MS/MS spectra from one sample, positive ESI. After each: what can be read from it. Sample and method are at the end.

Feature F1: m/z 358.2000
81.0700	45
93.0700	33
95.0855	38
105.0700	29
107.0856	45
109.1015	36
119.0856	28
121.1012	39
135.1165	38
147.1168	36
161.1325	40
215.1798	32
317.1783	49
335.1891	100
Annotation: By mass alone: 161.1325 C12H17+, 147.1168 C11H15+, 135.1165 C10H15+, 121.1012 C9H13+, 119.0856 C9H11+, 109.1015 C8H13+, 107.0856 C8H11+, 105.0700 C8H9+, 95.0855 C7H11+, 93.0700 C7H9+, 81.0700 C6H9+. tR 5.3 min.

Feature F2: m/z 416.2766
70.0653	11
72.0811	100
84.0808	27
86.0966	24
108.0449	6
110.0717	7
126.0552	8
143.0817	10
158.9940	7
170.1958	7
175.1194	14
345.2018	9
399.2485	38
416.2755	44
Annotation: By mass alone: 143.0817 C6H11N2O2+, 126.0552 C6H8NO2+, 108.0449 C6H6NO+, 86.0966 C5H12N+, 84.0808 C5H10N+, 72.0811 C4H10N+, 70.0653 C4H8N+. Ranked ion formulas (unconfirmed): C20H38N3O6+ 0.43. tR 2.0 min.

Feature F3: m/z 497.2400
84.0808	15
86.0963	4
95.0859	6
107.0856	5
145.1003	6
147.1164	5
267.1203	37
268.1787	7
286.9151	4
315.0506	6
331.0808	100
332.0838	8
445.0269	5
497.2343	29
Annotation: By mass alone: 147.1164 C11H15+, 107.0856 C8H11+, 95.0859 C7H11+, 84.0808 C5H10N+. tR 4.4 min.

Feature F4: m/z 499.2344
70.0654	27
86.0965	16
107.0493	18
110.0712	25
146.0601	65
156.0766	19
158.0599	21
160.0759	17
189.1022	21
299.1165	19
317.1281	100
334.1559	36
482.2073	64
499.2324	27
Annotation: Neutral losses: NH3 to 482.2073. By mass alone: 156.0766 C6H10N3O2+, 110.0712 C5H8N3+, 107.0493 C7H7O+, 86.0965 C5H12N+, 70.0654 C4H8N+. Ranked ion formulas (unconfirmed): C29H31N4O4+ 0.42; C24H36N4NaO4S+ 0.10. tR 2.6 min.

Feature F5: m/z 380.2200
51.9947	5
72.0811	100 C4H10N+
84.0809	7 C5H10N+
86.0968	12 C5H12N+
105.8660	6
137.9429	6
151.1827	6
171.1491	60 C9H19N2O+
192.1489	6 C11H18N3+
199.1440	29 C10H19N2O2+
323.1998	6
Annotation: [M+H]+ of C19H29N3O5; a weak lead is Val-Val-Tyr, CC(C)C(N)C(=O)NC(C(=O)NC(Cc1ccc(O)cc1)C(=O)O)C(C)C or something close to it. Estimated probability 0.69. tR 2.0 min.
Ranked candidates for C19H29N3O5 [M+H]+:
  0.69 Val-Val-Tyr, CC(C)C(N)C(=O)NC(C(=O)NC(Cc1ccc(O)cc1)C(=O)O)C(C)C
  0.31 something else

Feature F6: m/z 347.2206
55.0548	55 C4H7+
69.0704	66 C5H9+
81.0705	83 C6H9+
85.0648	51 C5H9O+
93.0701	61 C7H9+
99.0806	66 C6H11O+
132.0173	54
137.0586	62
331.1892	80 C20H27O4+ loss of CH4
331.2260	100
Annotation: Ion formula probably C21H31O4+. Estimated probability 0.81. tR 4.7 min.

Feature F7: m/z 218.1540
91.0540	7 C7H7+
95.0854	7 C7H11+
105.0699	4 C8H9+
107.0857	7 C8H11+
119.0851	6 C9H11+ loss of C5H9NO
131.0856	6 C10H11+ loss of C4H9NO
145.1011	5 C11H13+ loss of C3H7NO
147.1170	4 C11H15+ loss of C3H5NO
157.1012	8 C12H13+ loss of C2H7NO
159.1173	15 C12H15+ loss of C2H5NO
173.1338	4
190.1235	7 C12H16NO+ loss of C2H4
201.1638	4
218.1538	100 precursor
Annotation: Ion formula probably C14H20NO+. Estimated probability 0.85. tR 4.1 min.

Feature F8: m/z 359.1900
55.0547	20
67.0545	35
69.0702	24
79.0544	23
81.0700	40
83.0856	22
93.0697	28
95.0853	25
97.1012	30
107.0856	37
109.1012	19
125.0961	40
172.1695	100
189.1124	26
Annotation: By mass alone: 125.0961 C8H13O+, 109.1012 C8H13+, 107.0856 C8H11+, 97.1012 C7H13+, 95.0853 C7H11+, 93.0697 C7H9+, 83.0856 C6H11+, 81.0700 C6H9+, 79.0544 C6H7+, 69.0702 C5H9+, 67.0545 C5H7+, 55.0547 C4H7+. Ranked ion formulas (unconfirmed): C19H27N4OS+ 0.19. tR 4.5 min.

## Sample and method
Source: Mus musculus
Acquired on: Q Exactive
Sample metadata: extract: methanol-water (1:1); time: necropsy; latitude and longitude as deposited: 42.06 N, 87.67 W; treatment: MV; sleep: sleep deprivation; strain: C57BL/6N; material: stool; method: C18 reverse phase, positive mode, Q Exactive
Project: ONR Primary - Stool
